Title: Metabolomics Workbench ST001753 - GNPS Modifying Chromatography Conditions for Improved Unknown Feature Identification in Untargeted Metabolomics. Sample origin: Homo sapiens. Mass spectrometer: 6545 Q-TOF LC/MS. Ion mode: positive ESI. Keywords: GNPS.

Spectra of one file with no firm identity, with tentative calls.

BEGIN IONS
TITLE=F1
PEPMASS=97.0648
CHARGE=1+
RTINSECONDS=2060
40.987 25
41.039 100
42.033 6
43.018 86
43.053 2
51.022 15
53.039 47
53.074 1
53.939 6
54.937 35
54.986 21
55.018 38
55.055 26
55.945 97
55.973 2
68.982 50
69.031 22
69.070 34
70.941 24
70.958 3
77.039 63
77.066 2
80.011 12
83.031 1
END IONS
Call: Ion C6H9O+, likely [M+H]+ of C6H8O; structure open.

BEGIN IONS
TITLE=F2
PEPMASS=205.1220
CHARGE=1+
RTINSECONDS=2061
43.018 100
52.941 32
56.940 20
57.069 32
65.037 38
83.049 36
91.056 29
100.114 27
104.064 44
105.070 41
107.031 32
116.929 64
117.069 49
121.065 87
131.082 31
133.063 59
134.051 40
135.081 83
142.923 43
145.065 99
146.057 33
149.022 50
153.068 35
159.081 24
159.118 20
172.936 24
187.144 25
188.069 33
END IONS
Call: Ion C13H17O2+, likely [M+H]+ of C13H16O2; structure open.

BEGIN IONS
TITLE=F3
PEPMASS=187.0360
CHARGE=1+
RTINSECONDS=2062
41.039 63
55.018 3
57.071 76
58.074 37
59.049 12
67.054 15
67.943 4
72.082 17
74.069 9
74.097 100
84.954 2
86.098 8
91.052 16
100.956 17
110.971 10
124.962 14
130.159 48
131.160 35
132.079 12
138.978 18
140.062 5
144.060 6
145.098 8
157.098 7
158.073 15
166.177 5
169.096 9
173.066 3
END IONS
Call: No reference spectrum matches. No confident formula. Low-mass fragments fit 67.054 C5H7+, 41.039 C3H5+.

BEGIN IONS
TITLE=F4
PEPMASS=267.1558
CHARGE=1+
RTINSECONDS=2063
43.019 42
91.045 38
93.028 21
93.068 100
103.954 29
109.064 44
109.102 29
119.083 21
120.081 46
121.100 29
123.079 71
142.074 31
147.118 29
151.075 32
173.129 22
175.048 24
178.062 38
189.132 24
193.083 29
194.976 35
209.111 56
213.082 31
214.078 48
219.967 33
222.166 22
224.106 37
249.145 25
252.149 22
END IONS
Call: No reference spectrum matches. No confident formula. Mass differences fit H2O to 249.145.

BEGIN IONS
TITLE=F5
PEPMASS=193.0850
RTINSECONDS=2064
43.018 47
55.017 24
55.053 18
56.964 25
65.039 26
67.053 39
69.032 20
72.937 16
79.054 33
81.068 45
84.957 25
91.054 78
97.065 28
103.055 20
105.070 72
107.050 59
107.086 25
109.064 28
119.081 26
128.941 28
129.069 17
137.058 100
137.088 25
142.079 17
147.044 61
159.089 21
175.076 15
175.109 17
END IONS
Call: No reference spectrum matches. No confident formula. Mass differences fit C2H6O to 147.044, CH2O2 + H2O to 129.069. Low-mass fragments fit 105.070 C8H9+, 91.054 C7H7+, 79.054 C6H7+, 65.039 C5H5+. Commonly read as 91.054 (benzyl or tropylium), though other structures fit.

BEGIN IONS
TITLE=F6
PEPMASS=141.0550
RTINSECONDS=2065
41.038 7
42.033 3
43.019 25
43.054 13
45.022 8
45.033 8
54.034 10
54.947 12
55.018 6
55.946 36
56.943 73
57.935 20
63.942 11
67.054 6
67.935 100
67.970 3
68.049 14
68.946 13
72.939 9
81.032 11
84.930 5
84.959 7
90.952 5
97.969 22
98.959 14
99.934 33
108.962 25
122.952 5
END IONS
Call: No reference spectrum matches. No confident formula. Low-mass fragments fit 55.018 C3H3O+, 45.033 C2H5O+, 43.054 C3H7+, 41.038 C3H5+.

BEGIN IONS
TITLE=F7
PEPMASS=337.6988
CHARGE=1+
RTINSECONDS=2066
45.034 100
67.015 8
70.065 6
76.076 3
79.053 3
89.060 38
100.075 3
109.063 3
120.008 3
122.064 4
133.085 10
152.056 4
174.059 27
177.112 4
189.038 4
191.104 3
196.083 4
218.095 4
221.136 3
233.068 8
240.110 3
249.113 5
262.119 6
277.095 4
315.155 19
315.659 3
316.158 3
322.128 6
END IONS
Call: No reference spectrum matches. No confident formula. Low-mass fragments fit 89.060 C4H9O2+, 70.065 C4H8N+. Commonly read as 89.060 (polyethylene glycol unit), though other structures fit.

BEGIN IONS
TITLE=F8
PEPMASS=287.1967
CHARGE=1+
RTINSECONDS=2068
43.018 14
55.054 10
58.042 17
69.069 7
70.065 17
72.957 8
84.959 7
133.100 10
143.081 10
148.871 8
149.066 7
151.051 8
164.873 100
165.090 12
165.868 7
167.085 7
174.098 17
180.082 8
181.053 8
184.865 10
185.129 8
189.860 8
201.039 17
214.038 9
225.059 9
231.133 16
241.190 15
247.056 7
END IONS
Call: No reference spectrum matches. No confident formula. Low-mass fragments fit 143.081 C6H11N2O2+, 70.065 C4H8N+, 43.018 C2H3O+. Commonly read as 70.065 (proline immonium), though other structures fit.

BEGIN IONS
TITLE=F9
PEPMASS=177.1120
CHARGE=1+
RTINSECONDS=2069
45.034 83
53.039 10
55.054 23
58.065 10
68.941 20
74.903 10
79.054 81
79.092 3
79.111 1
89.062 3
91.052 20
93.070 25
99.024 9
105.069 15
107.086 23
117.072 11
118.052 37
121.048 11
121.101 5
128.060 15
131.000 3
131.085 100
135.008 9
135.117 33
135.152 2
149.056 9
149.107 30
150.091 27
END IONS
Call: Ion C8H17O4+, likely [M+H]+ of C8H16O4; structure open.

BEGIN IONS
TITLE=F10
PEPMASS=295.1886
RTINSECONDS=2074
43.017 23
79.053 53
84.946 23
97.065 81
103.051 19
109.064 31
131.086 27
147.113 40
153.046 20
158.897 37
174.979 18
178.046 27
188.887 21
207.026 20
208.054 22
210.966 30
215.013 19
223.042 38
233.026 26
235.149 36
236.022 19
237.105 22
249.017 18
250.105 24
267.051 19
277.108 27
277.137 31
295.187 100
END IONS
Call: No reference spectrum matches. No confident formula. Low-mass fragments fit 147.113 C6H15N2O2+, 109.064 C7H9O+.

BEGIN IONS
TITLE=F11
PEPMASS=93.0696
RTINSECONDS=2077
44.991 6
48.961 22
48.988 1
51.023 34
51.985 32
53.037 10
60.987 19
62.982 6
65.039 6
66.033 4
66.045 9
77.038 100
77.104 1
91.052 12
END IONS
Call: Tentative composition C7H9+. The call may need more than this one scan.
Assigned peaks: 51.023 = C4H3+ (loss of C3H6); 65.039 = C5H5+ (loss of C2H4); 77.038 = C6H5+ (loss of CH4)

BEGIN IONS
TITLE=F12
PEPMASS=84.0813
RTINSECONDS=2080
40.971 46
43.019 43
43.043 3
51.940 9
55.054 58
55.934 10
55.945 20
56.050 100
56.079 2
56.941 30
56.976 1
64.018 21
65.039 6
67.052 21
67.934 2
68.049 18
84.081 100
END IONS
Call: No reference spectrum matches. No confident formula. Mass differences fit C2H4 to 56.050. Low-mass fragments fit 68.049 C4H6N+, 56.050 C3H6N+, 55.054 C4H7+.

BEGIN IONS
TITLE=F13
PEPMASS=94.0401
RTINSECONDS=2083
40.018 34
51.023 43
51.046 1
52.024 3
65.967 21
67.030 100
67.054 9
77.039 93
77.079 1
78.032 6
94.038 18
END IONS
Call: Ion C4H4N3+, likely [M+H]+ of C4H3N3; structure open.

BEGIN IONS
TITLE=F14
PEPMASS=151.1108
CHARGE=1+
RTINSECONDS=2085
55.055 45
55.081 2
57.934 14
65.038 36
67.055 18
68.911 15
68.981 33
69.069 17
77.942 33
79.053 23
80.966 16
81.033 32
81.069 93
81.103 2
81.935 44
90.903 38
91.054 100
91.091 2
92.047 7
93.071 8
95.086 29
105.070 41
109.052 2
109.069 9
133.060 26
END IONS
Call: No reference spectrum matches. No confident formula. Mass differences fit C2H6O to 105.070. Low-mass fragments fit 105.070 C8H9+, 95.086 C7H11+, 91.054 C7H7+, 81.033 C5H5O+, 65.038 C5H5+. Commonly read as 91.054 (benzyl or tropylium), though other structures fit.

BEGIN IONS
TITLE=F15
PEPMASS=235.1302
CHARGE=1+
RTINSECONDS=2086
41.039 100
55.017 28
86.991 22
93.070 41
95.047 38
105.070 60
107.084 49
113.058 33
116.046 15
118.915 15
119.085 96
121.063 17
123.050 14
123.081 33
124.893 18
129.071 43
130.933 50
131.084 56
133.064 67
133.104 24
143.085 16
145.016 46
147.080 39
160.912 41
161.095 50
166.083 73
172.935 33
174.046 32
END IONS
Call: Tentative composition C12H20NaO3+.

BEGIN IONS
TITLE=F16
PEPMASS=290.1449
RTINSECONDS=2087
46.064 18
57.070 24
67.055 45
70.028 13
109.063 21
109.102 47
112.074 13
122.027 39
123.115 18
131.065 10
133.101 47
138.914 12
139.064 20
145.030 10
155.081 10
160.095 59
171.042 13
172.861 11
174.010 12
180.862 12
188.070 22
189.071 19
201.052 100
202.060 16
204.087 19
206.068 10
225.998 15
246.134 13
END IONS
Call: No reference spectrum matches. No confident formula. Low-mass fragments fit 70.028 C3H4NO+, 57.070 C4H9+.

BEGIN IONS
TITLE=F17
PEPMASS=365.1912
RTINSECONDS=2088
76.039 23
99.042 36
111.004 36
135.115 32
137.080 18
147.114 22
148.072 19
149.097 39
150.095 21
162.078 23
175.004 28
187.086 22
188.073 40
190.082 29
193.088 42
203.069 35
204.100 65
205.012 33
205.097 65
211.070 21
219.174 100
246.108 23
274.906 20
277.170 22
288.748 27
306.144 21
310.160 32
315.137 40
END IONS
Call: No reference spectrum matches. No confident formula. Low-mass fragments fit 76.039 C2H6NO2+.

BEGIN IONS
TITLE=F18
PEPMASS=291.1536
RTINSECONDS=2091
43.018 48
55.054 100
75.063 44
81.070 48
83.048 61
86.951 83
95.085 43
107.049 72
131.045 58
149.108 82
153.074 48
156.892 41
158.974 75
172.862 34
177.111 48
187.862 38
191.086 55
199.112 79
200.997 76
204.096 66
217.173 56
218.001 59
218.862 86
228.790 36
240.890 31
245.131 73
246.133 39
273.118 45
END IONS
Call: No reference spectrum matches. No confident formula. Mass differences fit CH3NO to 246.133. Low-mass fragments fit 95.085 C7H11+, 81.070 C6H9+, 55.054 C4H7+.

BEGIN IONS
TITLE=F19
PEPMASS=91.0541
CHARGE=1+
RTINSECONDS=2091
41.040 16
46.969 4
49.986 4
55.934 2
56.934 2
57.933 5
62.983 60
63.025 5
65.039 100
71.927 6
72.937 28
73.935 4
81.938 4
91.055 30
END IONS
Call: Tentative composition C7H7+. The call may need more than this one scan.
